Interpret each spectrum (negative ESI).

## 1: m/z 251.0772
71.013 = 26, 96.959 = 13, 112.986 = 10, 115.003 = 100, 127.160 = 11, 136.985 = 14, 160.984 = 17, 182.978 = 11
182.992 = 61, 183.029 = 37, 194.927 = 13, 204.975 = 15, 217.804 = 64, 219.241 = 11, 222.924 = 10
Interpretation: Ion formula probably C9H15O8-. This ion alone may not settle the call. Some main peaks are unassigned, so the spectrum may be mixed. The spectrum may be mixed. Retention time: 2.6 min. CE 40.

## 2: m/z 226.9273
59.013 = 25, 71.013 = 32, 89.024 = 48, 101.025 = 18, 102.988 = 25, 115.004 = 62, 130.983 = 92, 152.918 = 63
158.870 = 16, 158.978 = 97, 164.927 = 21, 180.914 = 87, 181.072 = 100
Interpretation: Reads as inorganic or metal-containing ion. The spectrum may be mixed. Retention time: 2.6 min. CE 40.

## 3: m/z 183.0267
71.013 = 34 <C3H3O2- (loss of C3H5NaO3)>, 94.917 = 2, 115.003 = 100 <C4H3O4- (loss of C2H5NaO)>, 124.016 = 4, 136.986 = 2, 168.006 = 6, 183.031 = 8
Interpretation: Ion formula probably C6H8NaO5-. This ion alone may not settle the call. The spectrum may be mixed. Retention time: 2.6 min. CE 40.

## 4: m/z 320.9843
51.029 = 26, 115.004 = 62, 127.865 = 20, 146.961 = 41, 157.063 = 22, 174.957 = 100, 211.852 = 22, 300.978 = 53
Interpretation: Reads as inorganic or metal-containing ion. The spectrum may be mixed. Retention time: 2.6 min. CE 40.

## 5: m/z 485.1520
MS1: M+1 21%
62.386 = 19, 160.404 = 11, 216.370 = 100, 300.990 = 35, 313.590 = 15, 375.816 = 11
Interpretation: Ion formula probably C18H29O15-. This scan alone may not settle the call. Some main peaks are unassigned, so the spectrum may be mixed. Retention time: 2.6 min. CE 40.

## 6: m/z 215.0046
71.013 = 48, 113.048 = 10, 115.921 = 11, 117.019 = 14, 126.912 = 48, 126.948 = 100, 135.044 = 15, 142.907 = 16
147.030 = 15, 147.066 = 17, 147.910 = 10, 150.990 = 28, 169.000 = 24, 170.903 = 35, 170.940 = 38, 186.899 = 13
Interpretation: No annotation. The spectrum may be mixed. Retention time: 2.6 min. CE 40.

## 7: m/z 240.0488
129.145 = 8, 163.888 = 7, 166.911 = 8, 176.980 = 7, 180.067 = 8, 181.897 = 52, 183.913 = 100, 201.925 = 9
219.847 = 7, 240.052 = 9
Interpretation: Reads as inorganic or metal-containing ion. The spectrum may be mixed. Retention time: 2.6 min. CE 40.

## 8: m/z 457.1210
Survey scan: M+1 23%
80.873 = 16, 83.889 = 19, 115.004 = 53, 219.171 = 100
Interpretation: Ion formula C16H25O15-; adduct and structure open. This scan alone may not settle the call. Some main peaks are unassigned, so the spectrum may be mixed. Retention time: 2.6 min. CE 40.

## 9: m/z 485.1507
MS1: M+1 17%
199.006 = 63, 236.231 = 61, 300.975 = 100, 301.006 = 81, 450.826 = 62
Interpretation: Ion formula probably C18H29O15-. This scan alone may not settle the call. Some main peaks are unassigned, so the spectrum may be mixed. Retention time: 2.6 min. CE 40.

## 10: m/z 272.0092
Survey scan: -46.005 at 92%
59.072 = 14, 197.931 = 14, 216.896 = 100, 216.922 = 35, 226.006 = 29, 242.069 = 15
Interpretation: Reads as inorganic or metal-containing ion. Retention time: 2.6 min. CE 40.

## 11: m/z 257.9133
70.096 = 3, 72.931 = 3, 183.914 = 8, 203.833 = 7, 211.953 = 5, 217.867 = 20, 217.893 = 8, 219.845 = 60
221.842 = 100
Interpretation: Reads as inorganic or metal-containing ion. The spectrum may be mixed. Retention time: 2.6 min. CE 40.

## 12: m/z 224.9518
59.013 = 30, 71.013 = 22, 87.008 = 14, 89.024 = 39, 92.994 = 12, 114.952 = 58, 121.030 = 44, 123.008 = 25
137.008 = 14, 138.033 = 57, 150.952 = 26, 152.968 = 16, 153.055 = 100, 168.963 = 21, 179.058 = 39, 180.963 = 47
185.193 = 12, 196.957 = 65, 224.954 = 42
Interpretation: No annotation. The spectrum may be mixed. Retention time: 2.6 min. CE 40.

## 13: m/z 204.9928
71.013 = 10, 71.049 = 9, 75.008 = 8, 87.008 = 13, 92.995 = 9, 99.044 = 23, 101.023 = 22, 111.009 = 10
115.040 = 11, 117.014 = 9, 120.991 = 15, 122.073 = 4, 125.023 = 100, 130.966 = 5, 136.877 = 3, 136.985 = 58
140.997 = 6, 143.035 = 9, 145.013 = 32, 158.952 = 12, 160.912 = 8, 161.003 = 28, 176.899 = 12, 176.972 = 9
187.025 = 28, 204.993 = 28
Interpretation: No annotation. The spectrum may be mixed. Retention time: 2.7 min. CE 40.

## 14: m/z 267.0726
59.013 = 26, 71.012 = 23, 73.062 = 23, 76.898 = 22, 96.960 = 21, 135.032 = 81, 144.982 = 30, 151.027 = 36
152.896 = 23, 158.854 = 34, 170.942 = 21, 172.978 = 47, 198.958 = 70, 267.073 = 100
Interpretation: Ion formula probably C10H11N4O5-. Some main peaks are unassigned, so the spectrum may be mixed. The spectrum may be mixed. Retention time: 2.7 min. CE 40.

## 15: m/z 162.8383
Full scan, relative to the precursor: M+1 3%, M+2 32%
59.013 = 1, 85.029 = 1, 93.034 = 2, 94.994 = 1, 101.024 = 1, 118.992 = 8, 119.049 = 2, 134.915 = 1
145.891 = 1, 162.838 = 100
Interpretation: Unknown. Retention time: 2.7 min. CE 40.

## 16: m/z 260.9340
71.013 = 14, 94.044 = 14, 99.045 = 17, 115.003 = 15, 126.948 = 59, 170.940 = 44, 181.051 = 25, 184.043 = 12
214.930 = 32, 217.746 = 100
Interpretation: Reads as inorganic or metal-containing ion. This scan alone may not settle the call. The spectrum may be mixed. Retention time: 2.7 min. CE 40.

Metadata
Species: Triticum aestivum
MS platform: Thermo Q Exactive HF-X Orbitrap
This injection: method: negative polarity, C18; material: grain; extract: 80% methanol; strain: Zhengmai 7698; chromatography: Reversed phase; Thermo Hypersil GOLD C18 (100 x 2.1mm, 1.9um); cultivar: ZM7698
Title: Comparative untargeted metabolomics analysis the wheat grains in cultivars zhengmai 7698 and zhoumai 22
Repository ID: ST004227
